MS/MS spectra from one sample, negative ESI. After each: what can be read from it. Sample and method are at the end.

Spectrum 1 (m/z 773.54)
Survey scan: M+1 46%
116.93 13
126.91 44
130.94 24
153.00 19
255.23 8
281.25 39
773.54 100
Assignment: Best ion formula, uncertain: C42H78O10P-. This scan alone may not settle the call. RT = 10.7 min

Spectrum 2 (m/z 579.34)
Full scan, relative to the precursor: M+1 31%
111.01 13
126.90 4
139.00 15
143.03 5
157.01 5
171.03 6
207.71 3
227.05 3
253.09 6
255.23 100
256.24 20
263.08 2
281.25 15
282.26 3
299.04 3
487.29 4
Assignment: Best ion formula, uncertain: C28H51O12-. This scan alone may not settle the call. (p = 0.78). RT = 8.6 min

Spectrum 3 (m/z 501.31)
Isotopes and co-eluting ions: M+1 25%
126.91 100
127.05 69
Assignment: Best ion formula, uncertain: C26H45O9-. This ion alone may not settle the call. RT = 8.6 min

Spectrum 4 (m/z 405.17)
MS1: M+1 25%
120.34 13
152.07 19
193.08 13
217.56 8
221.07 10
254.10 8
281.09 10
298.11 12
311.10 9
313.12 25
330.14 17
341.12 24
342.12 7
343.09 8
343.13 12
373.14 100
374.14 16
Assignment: Best ion formula, uncertain: C20H25N2O7-. This scan alone may not settle the call. RT = 6.0 min

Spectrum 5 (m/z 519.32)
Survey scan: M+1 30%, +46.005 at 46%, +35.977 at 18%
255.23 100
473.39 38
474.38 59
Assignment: Best ion formula, uncertain: C26H47O10-. This scan alone may not settle the call. RT = 8.6 min

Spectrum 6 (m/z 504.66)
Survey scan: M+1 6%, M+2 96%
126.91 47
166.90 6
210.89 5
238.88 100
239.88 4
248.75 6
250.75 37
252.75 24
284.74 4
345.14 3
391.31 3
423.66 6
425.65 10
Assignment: Reads as inorganic or metal-containing ion. This scan alone may not settle the call. (p = 0.78). RT = 5.1 min

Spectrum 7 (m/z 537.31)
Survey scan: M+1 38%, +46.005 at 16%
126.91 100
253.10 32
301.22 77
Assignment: Best ion formula, uncertain: C29H45O9-. This scan alone may not settle the call. RT = 7.5 min

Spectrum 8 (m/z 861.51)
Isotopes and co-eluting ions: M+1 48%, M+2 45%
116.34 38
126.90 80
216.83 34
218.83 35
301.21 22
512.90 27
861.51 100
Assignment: Ion formula C42H77F3O12P-; adduct and structure open. This ion alone may not settle the call. RT = 10.6 min

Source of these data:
Species: Asparagopsis taxiformis
Acquired on: Bruker timsTOF
Preparation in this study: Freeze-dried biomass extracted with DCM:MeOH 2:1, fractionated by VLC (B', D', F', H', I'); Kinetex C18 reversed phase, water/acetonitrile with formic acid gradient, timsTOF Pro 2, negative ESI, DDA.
Sampling year: 2022
Time: Fall
Material: gametophyte thalli
Sample: fractiontype: H'
Title: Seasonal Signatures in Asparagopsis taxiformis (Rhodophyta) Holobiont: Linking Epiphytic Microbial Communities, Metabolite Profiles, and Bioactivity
